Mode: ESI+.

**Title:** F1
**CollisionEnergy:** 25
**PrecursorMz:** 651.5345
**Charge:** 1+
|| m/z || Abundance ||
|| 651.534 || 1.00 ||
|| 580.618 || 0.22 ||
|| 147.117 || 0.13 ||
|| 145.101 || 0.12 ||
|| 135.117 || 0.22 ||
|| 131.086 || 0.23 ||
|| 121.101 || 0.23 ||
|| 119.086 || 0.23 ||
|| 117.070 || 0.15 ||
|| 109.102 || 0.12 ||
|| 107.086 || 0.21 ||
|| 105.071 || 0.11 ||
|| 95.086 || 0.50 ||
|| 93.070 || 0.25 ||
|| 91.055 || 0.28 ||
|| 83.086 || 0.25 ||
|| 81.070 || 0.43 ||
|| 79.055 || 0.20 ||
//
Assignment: Ion formula probably C43H71O4+. Observed at 438 s.
Annotated peaks: 651.534 C43H71O4+ precursor; 147.117 C11H15+; 145.101 C11H13+; 135.117 C10H15+; 131.086 C10H11+; 121.101 C9H13+; 119.086 C9H11+; 117.070 C9H9+; 109.102 C8H13+; 107.086 C8H11+; 105.071 C8H9+; 95.086 C7H11+; 93.070 C7H9+; 91.055 C7H7+; 83.086 C6H11+; 81.070 C6H9+; 79.055 C6H7+

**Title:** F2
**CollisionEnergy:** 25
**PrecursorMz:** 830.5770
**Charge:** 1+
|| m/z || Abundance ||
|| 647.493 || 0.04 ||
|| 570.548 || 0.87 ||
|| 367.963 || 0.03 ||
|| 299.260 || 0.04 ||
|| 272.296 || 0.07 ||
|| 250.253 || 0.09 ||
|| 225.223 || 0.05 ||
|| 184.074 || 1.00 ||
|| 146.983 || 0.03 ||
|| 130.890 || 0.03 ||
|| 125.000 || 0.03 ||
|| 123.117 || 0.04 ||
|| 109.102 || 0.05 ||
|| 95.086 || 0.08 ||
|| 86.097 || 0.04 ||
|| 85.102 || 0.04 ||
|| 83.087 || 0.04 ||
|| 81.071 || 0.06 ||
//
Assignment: Small ions: 109.102 C8H13+, 95.086 C7H11+, 81.071 C6H9+. Observed at 452 s.

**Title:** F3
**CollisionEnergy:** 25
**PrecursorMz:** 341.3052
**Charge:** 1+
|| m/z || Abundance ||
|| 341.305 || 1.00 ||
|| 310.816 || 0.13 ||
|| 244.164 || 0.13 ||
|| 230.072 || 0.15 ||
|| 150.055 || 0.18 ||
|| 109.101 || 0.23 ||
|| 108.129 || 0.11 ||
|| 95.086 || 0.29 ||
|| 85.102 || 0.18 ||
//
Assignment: Composition C21H41O3+; not identified further. Possibly formed in the source. Observed at 456 s.

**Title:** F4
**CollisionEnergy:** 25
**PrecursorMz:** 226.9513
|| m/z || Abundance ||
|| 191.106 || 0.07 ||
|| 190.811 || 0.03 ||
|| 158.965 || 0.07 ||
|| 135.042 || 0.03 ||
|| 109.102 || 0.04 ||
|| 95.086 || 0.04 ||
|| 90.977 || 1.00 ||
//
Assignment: Probably not a sample metabolite as such: salt cluster ion, C3HO4F3Na3+. (p = 0.97). Observed at 457 s.

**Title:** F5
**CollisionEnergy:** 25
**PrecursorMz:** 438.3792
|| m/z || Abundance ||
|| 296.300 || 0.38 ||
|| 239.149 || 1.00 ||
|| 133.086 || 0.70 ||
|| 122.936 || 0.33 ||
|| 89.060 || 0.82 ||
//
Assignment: C23H52NO6+; most likely C23H48O6 as [M+NH4]+. No structure assigned. Observed at 459 s.

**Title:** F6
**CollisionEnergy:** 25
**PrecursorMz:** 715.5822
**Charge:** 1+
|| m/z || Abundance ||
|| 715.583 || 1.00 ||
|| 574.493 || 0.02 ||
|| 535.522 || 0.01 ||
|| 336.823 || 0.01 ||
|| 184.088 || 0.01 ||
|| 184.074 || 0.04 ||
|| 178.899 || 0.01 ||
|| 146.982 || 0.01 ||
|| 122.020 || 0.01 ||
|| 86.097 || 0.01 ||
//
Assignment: Mass differences fit C6H12O6 to 535.522. Small ions: 86.097 C5H12N+. Observed at 471 s.

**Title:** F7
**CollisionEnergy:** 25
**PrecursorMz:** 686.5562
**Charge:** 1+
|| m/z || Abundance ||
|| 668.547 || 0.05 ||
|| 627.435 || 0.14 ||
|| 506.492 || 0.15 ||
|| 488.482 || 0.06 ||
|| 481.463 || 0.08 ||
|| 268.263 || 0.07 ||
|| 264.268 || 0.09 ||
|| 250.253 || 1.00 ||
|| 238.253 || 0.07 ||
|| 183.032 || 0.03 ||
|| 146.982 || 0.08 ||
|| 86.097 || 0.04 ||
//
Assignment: Composition C39H76NO8+; not identified further. Observed at 476 s.

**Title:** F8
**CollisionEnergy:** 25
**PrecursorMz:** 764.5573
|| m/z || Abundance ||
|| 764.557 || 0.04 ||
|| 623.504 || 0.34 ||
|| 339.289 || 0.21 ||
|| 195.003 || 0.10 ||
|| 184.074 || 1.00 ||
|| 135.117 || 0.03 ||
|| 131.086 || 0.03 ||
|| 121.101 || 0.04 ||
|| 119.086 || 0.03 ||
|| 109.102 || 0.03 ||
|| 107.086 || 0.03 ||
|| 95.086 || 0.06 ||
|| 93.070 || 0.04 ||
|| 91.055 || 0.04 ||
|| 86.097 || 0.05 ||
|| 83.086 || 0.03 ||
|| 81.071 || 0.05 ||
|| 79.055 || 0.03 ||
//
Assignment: C44H79NO7P+; most likely C44H78NO7P as [M+H]+. No structure assigned. A better scan would help confirm this. (p = 0.88) The spectrum may be mixed. Observed at 486 s.
Annotated peaks: 764.557 C44H79NO7P+ precursor; 623.504 C34H72O7P+ loss of C10H7N; 184.074 C5H15NO4P+; 121.101 C9H13+; 95.086 C7H11+; 86.097 C5H12N+; 81.071 C6H9+

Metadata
Species: Homo sapiens
Instrument: Thermo Q Exactive Orbitrap
Method: positive ion mode
Medium: DMEM with 10% fetal bovine serum
Strain: RCC4
Material: renal cancer cells
Extract: methanol-chloroform lipid extraction
Genotype: STBD1 knockdown (shSTBD1)
Data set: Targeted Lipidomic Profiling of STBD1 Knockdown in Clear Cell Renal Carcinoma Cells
